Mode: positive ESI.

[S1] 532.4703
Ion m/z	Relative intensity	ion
224.236	13.1
236.237	100.0	C16H30N+
237.240	2.8
252.273	4.7
254.249	12.7
262.249	3.8
264.268	41.9	C18H34N+
282.281	4.7
518.493	2.1
532.474	2.8	C32H63NNaO3+ (precursor)
Tentatively the lipid Cer 32:1;O2 (C32H63NO3, [M+Na]+). This ion alone may not settle the call. Estimated probability 0.65. RT = 537 s

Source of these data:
Study organism: Chordata
MS platform: maXis
Material: feces (bile acid extract)
Health: no disease reported
Extract: methanol (100%)
Method: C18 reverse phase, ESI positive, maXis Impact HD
Animal group: mammal
Project: TEST Bile Acids
Tags: Bile Acids
MassIVE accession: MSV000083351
